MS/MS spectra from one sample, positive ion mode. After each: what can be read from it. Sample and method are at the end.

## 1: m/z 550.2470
m [4 to 15%]: [203.0522 [C6H12NaO6+] / 268.1530 [C12H23NNaO4+] / 397.2098 / 463.1889 / 466.9566 / 507.6156]
s [15 to 50%]: [372.2006 / 388.1949 [C16H31NNaO8+]]
vs [over 50%]: [370.1846 [C16H29NNaO7+] / 550.2474 [precursor]]
Result: Likely formula C22H41NO13 ([M+Na]+, ion C22H41NNaO13+). (p = 0.73). Retention 123 s.

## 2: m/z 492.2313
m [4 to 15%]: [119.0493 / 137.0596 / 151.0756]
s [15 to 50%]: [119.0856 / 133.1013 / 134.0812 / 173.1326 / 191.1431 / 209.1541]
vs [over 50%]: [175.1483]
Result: Small ions: 173.1326 C13H17+, 134.0812 C5H12NO3+, 133.1013 C10H13+, 119.0856 C9H11+. No formula scored well. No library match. Retention 125 s.

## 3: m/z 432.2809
w [up to 4%]: [87.0443 / 131.0706 / 221.1388 / 249.1808 / 327.2001]
s [15 to 50%]: [177.1123 [C8H17O4+ from *CCOCCOCCOCCO] / 415.2539 [C18H39O10+ loss of NH3]]
vs [over 50%]: [89.0598 [C4H9O2+ from *CCOCCO] / 133.0860 [C6H13O3+ from *CCOCCOCCO]]
Result: [M+NH4]+ of C18H38O10, probably Nonaethylene glycol, OCCOCCOCCOCCOCCOCCOCCOCCOCCO. Class: Organooxygen compounds. (p = 0.88). Retention 125 s.
Chance of each structure for C18H38O10 [M+NH4]+: Nonaethylene glycol, OCCOCCOCCOCCOCCOCCOCCOCCOCCO, p=0.88; something else, p=0.12

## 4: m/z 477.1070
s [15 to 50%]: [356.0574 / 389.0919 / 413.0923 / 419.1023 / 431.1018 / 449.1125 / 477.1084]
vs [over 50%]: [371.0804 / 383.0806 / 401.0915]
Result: Precursor loses CO to 449.1125, CH2O2 to 431.1018. Ranked ion formulas (unconfirmed): C28H17N2O6+, score 0.08. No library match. Retention 127 s.

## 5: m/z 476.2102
w [up to 4%]: [113.0209 [C3H6NaO3+] / 154.0476 [C5H9NNaO3+] / 236.1259 [C11H19NNaO3+]]
m [4 to 15%]: [194.1150 [C9H17NNaO2+] / 203.0528 [C6H12NaO6+] / 208.1311 [C10H19NNaO2+]]
s [15 to 50%]: [296.1469 [C13H23NNaO5+]]
vs [over 50%]: [298.1622 [C13H25NNaO5+] / 314.1573 [C13H25NNaO6+] / 476.2104 [precursor]]
Result: Likely formula C19H35NO11 ([M+Na]+, ion C19H35NNaO11+). (p = 0.86). Retention 129 s.

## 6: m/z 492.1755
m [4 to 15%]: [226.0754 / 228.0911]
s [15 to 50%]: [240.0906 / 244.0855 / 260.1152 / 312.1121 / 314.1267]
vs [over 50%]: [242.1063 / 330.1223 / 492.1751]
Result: Precursor loses C6H10O5 to 330.1223, C6H12O6 to 312.1121. No formula scored well. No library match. Retention 129 s.

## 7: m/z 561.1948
w [up to 4%]: [163.0753 [C10H11O2+] / 185.0428 [C6H10NaO5+] / 361.0388 [C11H14NaO12+] / 543.5358]
m [4 to 15%]: [185.0572 [C10H10NaO2+] / 202.0600 [C10H11NaO3+•] / 331.0284 [C10H12NaO11+]]
s [15 to 50%]: [131.0491 [C9H7O+] / 203.0526 [C6H12NaO6+]]
vs [over 50%]: [561.1946 [precursor]]
Result: [M+Na]+ of C26H34O12; a weak lead is COc1cc(C(OC2OC(CO)C(O)C(O)C2O)C(CO)Oc2ccc(C=CCO)cc2OC)ccc1O or something close to it. (p = 0.51). Retention 130 s.
Chance of each structure for C26H34O12 [M+Na]+: COc1cc(C(OC2OC(CO)C(O)C(O)C2O)C(CO)Oc2ccc(C=CCO)cc2OC)ccc1O, p=0.24; COc1ccc(C(OC2OC(CO)C(O)C(O)C2O)C(CO)Oc2ccc(C=CCO)cc2OC)cc1O, p=0.03; something else, p=0.73

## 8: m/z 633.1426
m [4 to 15%]: [242.8314 / 276.8903 / 321.0370 [C16H10NaO6+] / 344.0940 / 580.5859 / 615.1329 [C27H28NaO15+ loss of H2O]]
s [15 to 50%]: [453.0789 [C21H18NaO10+] / 471.0915]
vs [over 50%]: [633.1440 [precursor]]
Result: Likely formula C27H30O16 ([M+Na]+, ion C27H30NaO16+). (p = 0.72). Retention 131 s.
Chance of each structure for C27H30O16 [M+Na]+: Lutonarin, O=c1cc(-c2ccc(O)c(O)c2)oc2cc(OC3OC(CO)C(O)C(O)C3O)c(C3OC(CO)C(O)C(O)C3O)c(O)c12, p=0.07; O=c1c(O)c(-c2ccc(O)cc2)oc2c(C3OC(CO)C(O)C(O)C3O)c(OC3OC(CO)C(O)C(O)C3O)cc(O)c12, p=0.04; something else, p=0.89

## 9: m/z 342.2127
w [up to 4%]: [97.0284 / 188.0785]
m [4 to 15%]: [85.0287 [C4H5O2+] / 101.0961 [C6H13O+] / 137.0596 [C8H9O2+] / 138.0633 / 161.0598 [C10H9O2+]]
s [15 to 50%]: [89.0598 [C4H9O2+] / 107.0703 [C4H11O3+]]
vs [over 50%]: [163.1330 [C8H19O3+]]
Result: Likely CCCCOCCOCCOC1OC(CO)C(O)C(O)C1O or a close isomer (C14H28O8, [M+NH4]+). Class: Organooxygen compounds. (p = 0.74). Retention 132 s.
Chance of each structure for C14H28O8 [M+NH4]+: CCCCOCCOCCOC1OC(CO)C(O)C(O)C1O, p=0.74; something else, p=0.26

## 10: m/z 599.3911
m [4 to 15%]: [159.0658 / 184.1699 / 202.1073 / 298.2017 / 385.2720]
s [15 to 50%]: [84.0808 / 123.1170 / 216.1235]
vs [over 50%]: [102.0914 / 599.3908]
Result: Small ions: 123.1170 C9H15+, 102.0914 C5H12NO+, 84.0808 C5H10N+. Often a marker: 84.0808 (lysine or pipecolate immonium); isomers are possible. No formula scored well. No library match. Retention 132 s.

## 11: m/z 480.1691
s [15 to 50%]: [147.0441 [C9H7O2+] / 151.0755 [C9H11O2+] / 161.0598 [C10H9O2+] / 175.0755 [C11H11O2+] / 179.0705 [C10H11O3+] / 187.0756 [C12H11O2+] / 205.0860 [C12H13O3+] / 309.1119 [C19H17O4+]]
vs [over 50%]: [119.0492 [C8H7O+] / 137.0598 [C8H9O2+]]
Result: Best ion formula, uncertain: C23H30NO8S+. (p = 0.79). Retention 135 s.

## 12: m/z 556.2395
s [15 to 50%]: [119.0492 [C8H7O+] / 147.0442 [C9H7O2+] / 151.0757 [C9H11O2+] / 161.0600 [C10H9O2+] / 175.0755 [C11H11O2+] / 179.0706 [C10H11O3+] / 187.0757 [C12H11O2+] / 205.0862 [C12H13O3+] / 309.1115]
vs [over 50%]: [137.0598 [C8H9O2+]]
Result: [M+NH4]+ of C26H34O12; a weak lead is COc1cc(C(OC2OC(CO)C(O)C(O)C2O)C(CO)Oc2ccc(C=CCO)cc2OC)ccc1O or something close to it. (p = 0.53). Retention 135 s.
Chance of each structure for C26H34O12 [M+NH4]+: Citrusin A, COc1cc(C=CCO)ccc1OC(CO)C(O)c1ccc(OC2OC(CO)C(O)C(O)C2O)c(OC)c1, p=0.30; COc1ccc(C(OC2OC(CO)C(O)C(O)C2O)C(CO)Oc2ccc(C=CCO)cc2OC)cc1O, p=0.13; COc1cc(C(OC2OC(CO)C(O)C(O)C2O)C(CO)Oc2ccc(C=CCO)cc2OC)ccc1O, p=0.11; COc1cc(C(O)C(CO)Oc2ccc(C=CCOC3OC(CO)C(O)C(O)C3O)cc2OC)ccc1O, p=0.07; COc1cc(C(O)C(COC2OC(CO)C(O)C(O)C2O)Oc2ccc(C=CCO)cc2OC)ccc1O, p=0.07; something else, p=0.32

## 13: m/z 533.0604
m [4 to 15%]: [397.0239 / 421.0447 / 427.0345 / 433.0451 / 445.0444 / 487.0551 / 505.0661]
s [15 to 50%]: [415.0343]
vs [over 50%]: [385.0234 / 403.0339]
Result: Precursor loses CO to 505.0661. Ranked ion formulas (unconfirmed): C14H22NaO20+, score 0.22. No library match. Retention 137 s.

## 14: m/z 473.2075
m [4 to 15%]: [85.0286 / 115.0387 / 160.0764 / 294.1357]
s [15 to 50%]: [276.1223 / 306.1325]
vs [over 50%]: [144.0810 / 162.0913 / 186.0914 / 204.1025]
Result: Small ions: 144.0810 C10H10N+, 115.0387 C5H7O3+, 85.0286 C4H5O2+. No formula scored well. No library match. Retention 139 s.

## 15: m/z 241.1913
w [up to 4%]: [75.0572 / 85.1221 / 109.1012 / 136.1122 / 178.1231]
m [4 to 15%]: [109.0649 [C7H9O+]]
s [15 to 50%]: [137.0961 [C9H13O+]]
vs [over 50%]: [154.1228 [C9H16NO+ loss of C4H9NO] / 196.1333 [C11H18NO2+ loss of C2H7N]]
Result: Likely formula C13H24N2O2 ([M+H]+, ion C13H25N2O2+). (p = 0.83). Retention 142 s.

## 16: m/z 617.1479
w [up to 4%]: [151.1750 / 185.8912 / 305.0404 / 381.7545 / 409.7035 / 561.3866]
s [15 to 50%]: [437.0847 [C21H18NaO9+] / 455.0950 [C21H20NaO10+]]
vs [over 50%]: [617.1491 [precursor]]
Result: [M+Na]+ of C27H30O15: Saponarin, O=c1cc(-c2ccc(O)cc2)oc2cc(OC3OC(CO)C(O)C(O)C3O)c(C3OC(CO)C(O)C(O)C3O)c(O)c12, or an isomer much like it. Class: Flavonoids. A better scan would help confirm this. (p = 0.93). Retention 142 s.
Chance of each structure for C27H30O15 [M+Na]+: Meloside A, O=c1cc(-c2ccc(O)cc2)oc2cc(O)c(C3OC(CO)C(O)C(O)C3OC3OC(CO)C(O)C(O)C3O)c(O)c12, p=0.30; Saponarin, O=c1cc(-c2ccc(O)cc2)oc2cc(OC3OC(CO)C(O)C(O)C3O)c(C3OC(CO)C(O)C(O)C3O)c(O)c12, p=0.19; Isosaponarin, O=c1cc(-c2ccc(OC3OC(CO)C(O)C(O)C3O)cc2)oc2cc(O)c(C3OC(CO)C(O)C(O)C3O)c(O)c12, p=0.03; something else, p=0.48

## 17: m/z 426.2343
m [4 to 15%]: [109.0282 [C6H5O2+] / 241.0712]
s [15 to 50%]: [97.1013 [C7H13+] / 115.0390 [C5H7O3+] / 127.0390 [C6H7O3+] / 133.0496 [C5H9O4+] / 163.0599 [C6H11O5+]]
vs [over 50%]: [85.0286 [C4H5O2+] / 97.0284 [C5H5O2+] / 145.0497 [C6H9O4+]]
Result: Likely formula C18H32O10 ([M+NH4]+, ion C18H36NO10+). (p = 0.88). Retention 142 s.

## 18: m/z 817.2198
m [4 to 15%]: [147.0443 [C9H7O2+] / 351.1081 [C17H19O8+] / 383.0765 [C20H15O8+] / 431.0978 [C21H19O10+] / 449.1083 [C21H21O11+]]
s [15 to 50%]: [175.0391 [C10H7O3+] / 299.0546 [C16H11O6+] / 329.0655 [C17H13O7+] / 353.0662 [C19H13O7+]]
vs [over 50%]: [207.0654 [C11H11O4+]]
Result: [M+H]+ of C38H40O20; a weak lead is 7-O-(6-sinapoylglucosyl)isoorientin, COc1cc(C=CC(=O)OCC2OC(Oc3cc4oc(-c5ccc(O)c(O)c5)cc(=O)c4c(O)c3C3OC(CO)C(O)C(O)C3O)C(O)C(O)C2O)cc(OC)c1O or something close to it. Class: Flavonoids. (p = 0.53). Retention 144 s.
Chance of each structure for C38H40O20 [M+H]+: 7-O-(6-sinapoylglucosyl)isoorientin, COc1cc(C=CC(=O)OCC2OC(Oc3cc4oc(-c5ccc(O)c(O)c5)cc(=O)c4c(O)c3C3OC(CO)C(O)C(O)C3O)C(O)C(O)C2O)cc(OC)c1O, p=0.27; something else, p=0.73

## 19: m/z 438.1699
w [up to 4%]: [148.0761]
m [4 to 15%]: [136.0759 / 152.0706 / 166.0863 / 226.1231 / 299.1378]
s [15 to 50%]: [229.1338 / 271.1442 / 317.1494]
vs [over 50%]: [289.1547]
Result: Ranked ion formulas (unconfirmed): C20H28N3O6S+, score 0.56. If right, neutral C20H27N3O6S, [M+H]+. Under C20H28N3O6S+: fragments: 317.1494 C17H21N2O4+, 289.1547 C16H21N2O3+, 271.1442 C16H19N2O2+, 229.1338 C14H17N2O+, 166.0863 C9H12NO2+, 152.0706 C8H10NO2+, 136.0759 C8H10NO+. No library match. Retention 144 s.

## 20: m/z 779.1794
w [up to 4%]: [145.0279]
m [4 to 15%]: [163.0393 [C9H7O3+] / 305.0413 [C16H10NaO5+] / 335.0529 [C17H12NaO6+] / 365.0660 [C20H13O7+] / 419.0733 [C21H16NaO8+] / 659.1389]
s [15 to 50%]: [437.0844 [C21H18NaO9+] / 455.0948 [C21H20NaO10+]]
vs [over 50%]: [779.1797 [precursor]]
Result: [M+Na]+ of C36H36O18; a weak lead is Isovitexin 7-O-(6'''-caffeoyl)-glucopyranoside, O=C(C=Cc1ccc(O)c(O)c1)OCC1OC(Oc2cc3oc(-c4ccc(O)cc4)cc(=O)c3c(O)c2C2OC(CO)C(O)C(O)C2O)C(O)C(O)C1O or something close to it. Class: Flavonoids. (p = 0.53). Retention 151 s.
Chance of each structure for C36H36O18 [M+Na]+: Isovitexin 7-O-(6'''-caffeoyl)-glucopyranoside, O=C(C=Cc1ccc(O)c(O)c1)OCC1OC(Oc2cc3oc(-c4ccc(O)cc4)cc(=O)c3c(O)c2C2OC(CO)C(O)C(O)C2O)C(O)C(O)C1O, p=0.13; O=C(C=Cc1ccc(O)c(O)c1)OCC1OC(OC2C(c3c(O)cc4oc(-c5ccc(O)cc5)cc(=O)c4c3O)OC(CO)C(O)C2O)C(O)C(O)C1O, p=0.06; something else, p=0.81

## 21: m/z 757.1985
m [4 to 15%]: [307.0817 [C15H15O7+] / 367.0816 [C20H15O7+] / 379.0814 [C21H15O7+] / 397.0919 [C21H17O8+] / 415.1024 [C21H19O9+] / 433.1131 [C21H21O10+]]
s [15 to 50%]: [283.0599 [C16H11O5+] / 337.0706 [C19H13O6+]]
vs [over 50%]: [163.0391 [C9H7O3+] / 313.0703 [C17H13O6+]]
Result: [M+H]+ of C36H36O18; a weak lead is O=C(C=Cc1ccc(O)c(O)c1)OCC1OC(OC2C(c3c(O)cc4oc(-c5ccc(O)cc5)cc(=O)c4c3O)OC(CO)C(O)C2O)C(O)C(O)C1O or something close to it. Class: Flavonoids. (p = 0.53). Retention 152 s.
Chance of each structure for C36H36O18 [M+H]+: O=C(C=Cc1ccc(O)c(O)c1)OCC1OC(OC2C(c3c(O)cc4oc(-c5ccc(O)cc5)cc(=O)c4c3O)OC(CO)C(O)C2O)C(O)C(O)C1O, p=0.23; Isovitexin 7-O-(6'''-caffeoyl)-glucopyranoside, O=C(C=Cc1ccc(O)c(O)c1)OCC1OC(Oc2cc3oc(-c4ccc(O)cc4)cc(=O)c3c(O)c2C2OC(CO)C(O)C(O)C2O)C(O)C(O)C1O, p=0.08; something else, p=0.69

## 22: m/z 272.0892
w [up to 4%]: [134.0573 / 179.0312 / 254.0787 [C13H13NNaO3+ loss of H2O]]
m [4 to 15%]: [84.0810 [C5H10N+]]
s [15 to 50%]: [106.0628 [C5H9NNa+] / 161.0211 [C7H6NaO3+]]
vs [over 50%]: [272.0892 [precursor]]
Result: Likely formula C13H15NO4 ([M+Na]+, ion C13H15NNaO4+). (p = 0.78). Retention 153 s.
Chance of each structure for C13H15NO4 [M+Na]+: 1-(3-hydroxybenzoyl)piperidine-2-carboxylic acid, O=C(O)C1CCCCN1C(=O)c1cccc(O)c1, p=0.17; something else, p=0.83

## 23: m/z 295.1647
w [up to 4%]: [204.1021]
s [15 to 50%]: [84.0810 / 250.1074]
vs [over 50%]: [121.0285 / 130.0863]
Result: Precursor loses C2H7N to 250.1074. Small ions: 130.0863 C6H12NO2+, 84.0810 C5H10N+. Often a marker: 84.0810 (lysine or pipecolate immonium); isomers are possible. Ranked ion formulas (unconfirmed): C15H23N2O4+, score 0.48. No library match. Retention 153 s.

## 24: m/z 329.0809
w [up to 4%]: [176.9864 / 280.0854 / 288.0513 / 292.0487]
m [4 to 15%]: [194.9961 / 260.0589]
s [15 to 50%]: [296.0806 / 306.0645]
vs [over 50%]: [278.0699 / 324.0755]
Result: Reads as metal adduct ion. (p = 0.52). Retention 154 s.

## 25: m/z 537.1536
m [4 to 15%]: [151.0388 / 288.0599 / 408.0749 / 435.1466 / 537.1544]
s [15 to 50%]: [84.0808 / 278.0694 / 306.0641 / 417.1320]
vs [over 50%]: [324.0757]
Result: Small ions: 84.0808 C5H10N+. Often a marker: 84.0808 (lysine or pipecolate immonium); isomers are possible. Ranked ion formulas (unconfirmed): C24H29N2O10S+, score 0.42. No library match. Retention 154 s.

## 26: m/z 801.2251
m [4 to 15%]: [337.0707 [C19H13O6+] / 397.0922 [C21H17O8+]]
s [15 to 50%]: [145.0285 [C9H5O2+] / 175.0392 [C10H7O3+] / 283.0600 [C16H11O5+] / 313.0704 [C17H13O6+] / 343.0817 [C18H15O7+] / 367.0816 [C20H15O7+]]
vs [over 50%]: [177.0547 [C10H9O3+] / 207.0654 [C11H11O4+]]
Result: [M+H]+ of C38H40O19; a weak lead is 6'''-O-Sinapoylsaponarin, COc1cc(C=CC(=O)OCC2OC(Oc3cc4oc(-c5ccc(O)cc5)cc(=O)c4c(O)c3C3OC(CO)C(O)C(O)C3O)C(O)C(O)C2O)cc(OC)c1O or something close to it. Class: Flavonoids. (p = 0.52). Retention 157 s.
Chance of each structure for C38H40O19 [M+H]+: 6'''-O-Sinapoylsaponarin, COc1cc(C=CC(=O)OCC2OC(Oc3cc4oc(-c5ccc(O)cc5)cc(=O)c4c(O)c3C3OC(CO)C(O)C(O)C3O)C(O)C(O)C2O)cc(OC)c1O, p=0.15; 2''-O-(6-sinapoylglucosyl)isovitexin, COc1cc(C=CC(=O)OCC2OC(OC3C(c4c(O)cc5oc(-c6ccc(O)cc6)cc(=O)c5c4O)OC(CO)C(O)C3O)C(O)C(O)C2O)cc(OC)c1O, p=0.09; something else, p=0.76

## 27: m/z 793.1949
m [4 to 15%]: [145.0282 [C9H5O2+] / 177.0546 [C10H9O3+] / 305.0416 [C16H10NaO5+] / 335.0519 [C17H12NaO6+] / 365.0628 [C18H14NaO7+] / 419.0757 / 673.1534]
s [15 to 50%]: [437.0844 [C21H18NaO9+] / 455.0957 [C21H20NaO10+]]
vs [over 50%]: [793.1954 [precursor]]
Result: [M+Na]+ of C37H38O18; a weak lead is 6'''-Feruloylsaponarin, COc1cc(C=CC(=O)OCC2OC(Oc3cc4oc(-c5ccc(O)cc5)cc(=O)c4c(O)c3C3OC(CO)C(O)C(O)C3O)C(O)C(O)C2O)ccc1O or something close to it. Class: Flavonoids. (p = 0.53). Retention 159 s.
Chance of each structure for C37H38O18 [M+Na]+: 2''-O-(6-feruloylglucosyl)isovitexin, COc1cc(C=CC(=O)OCC2OC(OC3C(c4c(O)cc5oc(-c6ccc(O)cc6)cc(=O)c5c4O)OC(CO)C(O)C3O)C(O)C(O)C2O)ccc1O, p=0.27; 6'''-Feruloylsaponarin, COc1cc(C=CC(=O)OCC2OC(Oc3cc4oc(-c5ccc(O)cc5)cc(=O)c4c(O)c3C3OC(CO)C(O)C(O)C3O)C(O)C(O)C2O)ccc1O, p=0.12; something else, p=0.61

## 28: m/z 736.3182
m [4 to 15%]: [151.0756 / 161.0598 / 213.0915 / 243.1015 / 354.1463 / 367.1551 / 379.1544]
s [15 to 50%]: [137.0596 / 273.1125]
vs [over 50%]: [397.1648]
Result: Ranked ion formulas (unconfirmed): C36H50NO15+, score 0.54. If right, neutral C36H46O15, [M+NH4]+. Under C36H50NO15+: assigned ions: 397.1648 C23H25O6+, 379.1544 C23H23O5+, 367.1551 C22H23O5+, 273.1125 C16H17O4+, 243.1015 C15H15O3+, 213.0915 C14H13O2+, 161.0598 C10H9O2+, 151.0756 C9H11O2+, 137.0596 C8H9O2+. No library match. Retention 159 s.

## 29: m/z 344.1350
w [up to 4%]: [103.0540 / 145.0645 / 164.0424 / 286.2019]
m [4 to 15%]: [131.0492 [C9H7O+] / 177.0903 [C11H13O2+] / 223.0968 [C12H15O4+]]
s [15 to 50%]: [205.0861 [C12H13O3+]]
vs [over 50%]: [137.0597 [C8H9O2+] / 163.0755 [C10H11O2+]]
Result: Likely formula C15H18O8 ([M+NH4]+, ion C15H22NO8+). (p = 0.72). Retention 160 s.

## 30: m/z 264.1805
w [up to 4%]: [81.0701 / 83.0857 / 95.0856 / 111.0805]
m [4 to 15%]: [119.0856 [C9H11+] / 137.0963 [C9H13O+]]
s [15 to 50%]: [155.1068 [C9H15O2+]]
vs [over 50%]: [109.1013 [C8H13+] / 173.1174 [C9H17O3+ loss of C3H9NO2] / 229.1437 [C12H21O4+ loss of H2O + NH3]]
Result: Tentatively the lipid MG 9:1;O (C12H22O5, [M+NH4]+). (p = 0.57). Retention 162 s.

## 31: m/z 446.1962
m [4 to 15%]: [95.0856 [C7H11+] / 121.1010 [C9H13+] / 179.0484 / 196.1153 [C11H18NS+] / 196.1332 [C11H18NO2+]]
s [15 to 50%]: [93.0699 [C7H9+] / 127.0577 [C7H11S+] / 162.0221 [C5H8NO3S+] / 214.1259 [C11H20NOS+]]
vs [over 50%]: [299.1421 [C14H23N2O3S+]]
Result: Best ion formula, uncertain: C19H32N3O7S+. (p = 0.59). Retention 167 s.

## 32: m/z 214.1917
w [up to 4%]: [110.9732 / 134.0661 / 190.9872]
m [4 to 15%]: [141.0005 / 178.1227 / 196.1339]
vs [over 50%]: [156.1385 [C9H18NO+ loss of C2H6N2] / 183.1492 [C10H19N2O+ loss of CH5N]]
Result: Best ion formula, uncertain: C11H24N3O+. (p = 0.72). Retention 171 s.

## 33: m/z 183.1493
w [up to 4%]: [148.9769]
m [4 to 15%]: [85.0649 [C5H9O+ loss of C5H10N2] / 90.9478 / 141.9586 / 183.1489 [precursor]]
s [15 to 50%]: [100.0757 [C5H10NO+ loss of C5H9N] / 131.9743 / 159.9693]
vs [over 50%]: [113.9637 / 156.1385 [C9H18NO+ loss of HCN]]
Result: Likely formula C10H18N2O ([M+H]+, ion C10H19N2O+). A better scan would help confirm this. (p = 0.93). Retention 174 s.

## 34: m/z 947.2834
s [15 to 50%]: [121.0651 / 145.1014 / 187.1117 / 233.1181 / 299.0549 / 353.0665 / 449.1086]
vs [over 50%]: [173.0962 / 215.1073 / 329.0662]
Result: Small ions: 145.1014 C11H13+, 121.0651 C8H9O+. No formula scored well. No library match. Retention 178 s.

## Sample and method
Species: Cucumis melo
MS platform: Q Exactive
Study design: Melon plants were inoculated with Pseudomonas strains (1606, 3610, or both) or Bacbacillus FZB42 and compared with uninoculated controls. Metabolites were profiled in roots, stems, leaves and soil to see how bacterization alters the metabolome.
Treatment: Bacillus FZB42
Material: stem 1
Project: bacterized plants
